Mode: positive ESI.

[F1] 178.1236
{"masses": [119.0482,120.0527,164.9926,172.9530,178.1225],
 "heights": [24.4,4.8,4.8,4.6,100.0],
 "assignment": ["C8H7O+ loss of C3H9N","","","","precursor"]}
Result: Composition C11H16NO+; not identified further. A better scan would help confirm this. (p = 0.92). RT 106 s.

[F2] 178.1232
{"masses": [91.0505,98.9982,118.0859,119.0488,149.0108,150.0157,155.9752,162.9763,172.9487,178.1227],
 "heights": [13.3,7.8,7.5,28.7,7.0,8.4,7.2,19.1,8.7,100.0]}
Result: Tentative composition C11H16NO+. RT 133 s.

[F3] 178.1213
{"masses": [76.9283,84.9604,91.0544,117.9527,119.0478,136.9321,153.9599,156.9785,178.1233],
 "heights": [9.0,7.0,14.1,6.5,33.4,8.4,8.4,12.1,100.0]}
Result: Tentative composition C11H16NO+. A better scan would help confirm this. RT 186 s.

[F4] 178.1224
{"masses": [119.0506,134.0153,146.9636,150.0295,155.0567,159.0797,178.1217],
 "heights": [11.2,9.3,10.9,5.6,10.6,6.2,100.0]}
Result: Tentative composition C11H16NO+. RT 218 s.

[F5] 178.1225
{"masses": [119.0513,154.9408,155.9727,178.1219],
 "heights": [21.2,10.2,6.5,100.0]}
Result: Composition C11H16NO+; not identified further. RT 242 s.

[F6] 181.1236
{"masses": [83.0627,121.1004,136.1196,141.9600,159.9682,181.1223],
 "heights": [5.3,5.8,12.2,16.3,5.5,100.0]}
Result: Tentative composition C11H17O2+. A better scan would help confirm this. RT 249 s.

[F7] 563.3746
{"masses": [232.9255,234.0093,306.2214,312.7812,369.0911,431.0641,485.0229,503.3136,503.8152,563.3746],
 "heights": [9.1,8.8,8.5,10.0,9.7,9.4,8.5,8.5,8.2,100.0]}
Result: Composition C27H56NaO10+; not identified further. Another ion of the same compound would help confirm this. RT 280 s.

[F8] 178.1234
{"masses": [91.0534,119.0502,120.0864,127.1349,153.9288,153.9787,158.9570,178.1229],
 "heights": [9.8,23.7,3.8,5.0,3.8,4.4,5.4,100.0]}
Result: Composition C11H16NO+; not identified further. A better scan would help confirm this. RT 283 s.

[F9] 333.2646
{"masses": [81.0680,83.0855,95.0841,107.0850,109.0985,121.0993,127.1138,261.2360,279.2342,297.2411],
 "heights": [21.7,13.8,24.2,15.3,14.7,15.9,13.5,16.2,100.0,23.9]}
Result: Tentative composition C18H37O5+. A better scan would help confirm this. RT 286 s.

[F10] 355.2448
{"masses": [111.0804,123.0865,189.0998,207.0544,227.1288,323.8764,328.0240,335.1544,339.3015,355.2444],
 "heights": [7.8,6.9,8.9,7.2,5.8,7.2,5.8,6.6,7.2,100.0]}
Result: Tentative composition C18H36NaO5+. Another ion of the same compound would help confirm this. RT 287 s.

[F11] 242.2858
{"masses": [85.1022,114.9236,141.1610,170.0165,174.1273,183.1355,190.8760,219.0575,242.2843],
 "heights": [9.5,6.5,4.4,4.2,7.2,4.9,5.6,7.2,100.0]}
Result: Tentative composition C16H36N+. A better scan would help confirm this. RT 294 s.

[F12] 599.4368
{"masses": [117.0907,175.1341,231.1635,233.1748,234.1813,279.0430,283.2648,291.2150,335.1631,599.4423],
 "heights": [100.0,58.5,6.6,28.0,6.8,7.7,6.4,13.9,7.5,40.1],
 "assignment": ["C6H13O2+","","","C12H25O4+","","","","C15H31O5+","","precursor"]}
Result: Tentatively PPG (10), CC(O)COC(C)COC(C)COC(C)COC(C)COC(C)COC(C)COC(C)COC(C)COC(C)CO (C30H62O11, [M+H]+). Class: Organooxygen compounds. (p = 0.60). RT 299 s.
Candidates for C30H62O11 [M+H]+, with the chance of each: PPG (10), CC(O)COC(C)COC(C)COC(C)COC(C)COC(C)COC(C)COC(C)COC(C)COC(C)CO: 0.60 | CC(O)COC(C)COC(C)COC(C)COC(C)COCC(C)OCC(C)OCC(C)OCC(C)OCC(C)O: 0.16 | other: 0.24

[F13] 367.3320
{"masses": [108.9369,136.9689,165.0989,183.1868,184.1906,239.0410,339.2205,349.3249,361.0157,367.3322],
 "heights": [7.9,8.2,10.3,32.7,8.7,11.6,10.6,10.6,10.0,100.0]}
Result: Tentative composition C22H43N2O2+. RT 306 s.

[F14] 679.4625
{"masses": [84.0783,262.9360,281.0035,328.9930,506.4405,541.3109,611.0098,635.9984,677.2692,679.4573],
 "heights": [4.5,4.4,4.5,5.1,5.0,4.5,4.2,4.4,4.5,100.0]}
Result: Tentative composition C33H68NaO12+. Another ion of the same compound would help confirm this. RT 314 s.

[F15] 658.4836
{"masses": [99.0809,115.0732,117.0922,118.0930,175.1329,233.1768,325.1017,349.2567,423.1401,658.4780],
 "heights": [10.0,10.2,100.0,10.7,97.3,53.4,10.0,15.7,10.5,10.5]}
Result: Small ions: 99.0809 C6H11O+. No formula scored well. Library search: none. RT 317 s.

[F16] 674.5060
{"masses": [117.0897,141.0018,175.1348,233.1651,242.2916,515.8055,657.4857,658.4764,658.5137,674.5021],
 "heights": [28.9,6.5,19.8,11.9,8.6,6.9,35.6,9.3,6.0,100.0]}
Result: Composition C33H72NO12+; not identified further. A better scan would help confirm this. RT 317 s.

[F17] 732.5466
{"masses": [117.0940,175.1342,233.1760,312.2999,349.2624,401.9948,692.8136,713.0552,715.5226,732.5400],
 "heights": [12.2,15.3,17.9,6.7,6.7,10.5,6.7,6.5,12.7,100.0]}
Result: Tentative composition C36H78NO13+. RT 334 s.

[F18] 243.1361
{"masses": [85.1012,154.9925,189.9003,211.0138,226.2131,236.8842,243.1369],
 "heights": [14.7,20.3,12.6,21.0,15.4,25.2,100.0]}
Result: Tentative composition C14H20NaO2+. A better scan would help confirm this. RT 342 s.

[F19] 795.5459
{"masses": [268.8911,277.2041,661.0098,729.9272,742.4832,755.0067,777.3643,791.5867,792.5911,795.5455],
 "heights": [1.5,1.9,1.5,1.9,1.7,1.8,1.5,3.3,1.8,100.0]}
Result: Tentative composition C39H80NaO14+. Another ion of the same compound would help confirm this. RT 348 s.

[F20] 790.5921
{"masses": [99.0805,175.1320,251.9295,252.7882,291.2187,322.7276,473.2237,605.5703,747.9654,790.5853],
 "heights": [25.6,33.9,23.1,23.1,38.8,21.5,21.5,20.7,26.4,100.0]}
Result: Tentative composition C39H84NO14+. A better scan would help confirm this. RT 348 s.

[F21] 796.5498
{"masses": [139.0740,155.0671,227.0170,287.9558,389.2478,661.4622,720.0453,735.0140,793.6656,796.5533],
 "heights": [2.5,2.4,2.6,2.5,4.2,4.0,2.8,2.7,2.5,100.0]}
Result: Tentative composition C42H80NNaO9P+. Another ion of the same compound would help confirm this. RT 349 s.

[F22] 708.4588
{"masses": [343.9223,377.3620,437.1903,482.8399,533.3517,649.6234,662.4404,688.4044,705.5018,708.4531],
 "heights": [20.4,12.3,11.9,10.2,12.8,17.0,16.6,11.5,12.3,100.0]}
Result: Tentative composition C39H67NO8P+. RT 352 s.

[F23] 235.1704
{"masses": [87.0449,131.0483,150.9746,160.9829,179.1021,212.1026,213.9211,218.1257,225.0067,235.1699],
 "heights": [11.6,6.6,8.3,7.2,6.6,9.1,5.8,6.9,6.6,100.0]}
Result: Composition C15H23O2+; not identified further. A better scan would help confirm this. RT 354 s.

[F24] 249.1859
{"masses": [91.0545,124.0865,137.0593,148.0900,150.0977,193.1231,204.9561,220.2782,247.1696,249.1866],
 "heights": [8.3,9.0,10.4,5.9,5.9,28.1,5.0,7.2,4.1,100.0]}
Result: Losses from the precursor: C4H8 to 193.1231. Small ions: 91.0545 C7H7+. No formula scored well. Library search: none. RT 355 s.

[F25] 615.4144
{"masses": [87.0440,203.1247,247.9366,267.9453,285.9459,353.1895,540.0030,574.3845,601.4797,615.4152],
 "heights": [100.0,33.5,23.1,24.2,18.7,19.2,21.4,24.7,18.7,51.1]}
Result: Small ions: 87.0440 C4H7O2+. No formula scored well. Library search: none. RT 357 s.

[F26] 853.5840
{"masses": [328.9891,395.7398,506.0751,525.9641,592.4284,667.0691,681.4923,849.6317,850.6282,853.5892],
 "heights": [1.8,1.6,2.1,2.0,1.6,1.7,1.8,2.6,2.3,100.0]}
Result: Tentative composition C42H86NaO15+. Another ion of the same compound would help confirm this. RT 364 s.

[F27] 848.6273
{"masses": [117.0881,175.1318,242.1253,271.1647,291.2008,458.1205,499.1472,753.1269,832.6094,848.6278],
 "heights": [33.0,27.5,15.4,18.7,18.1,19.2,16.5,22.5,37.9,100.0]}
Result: Tentative composition C42H90NO15+. A better scan would help confirm this. RT 365 s.

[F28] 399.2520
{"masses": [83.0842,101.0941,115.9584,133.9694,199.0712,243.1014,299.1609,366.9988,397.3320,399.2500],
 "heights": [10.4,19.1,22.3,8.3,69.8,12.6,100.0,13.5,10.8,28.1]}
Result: Tentatively Tri(butoxyethyl)phosphate, CCCCOCCOP(=O)(OCCOCCCC)OCCOCCCC (C18H39O7P, [M+H]+). RT 365 s.

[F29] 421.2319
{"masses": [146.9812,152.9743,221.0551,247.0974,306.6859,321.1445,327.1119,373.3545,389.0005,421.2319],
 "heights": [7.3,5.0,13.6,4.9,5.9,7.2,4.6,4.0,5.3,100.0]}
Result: [M+Na]+ of C18H39O7P, probably Tri(butoxyethyl)phosphate, CCCCOCCOP(=O)(OCCOCCCC)OCCOCCCC. RT 365 s.

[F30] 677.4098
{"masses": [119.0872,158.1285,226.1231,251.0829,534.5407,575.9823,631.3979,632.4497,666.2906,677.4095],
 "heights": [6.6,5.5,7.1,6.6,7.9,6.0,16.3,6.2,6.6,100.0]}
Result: Tentative composition C34H61O13+. A better scan would help confirm this. RT 372 s.

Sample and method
Mass spectrometer: maXis
Study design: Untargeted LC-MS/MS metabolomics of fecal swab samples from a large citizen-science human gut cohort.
Sample: run type: blank
Dataset: AmericanGut3K dataset
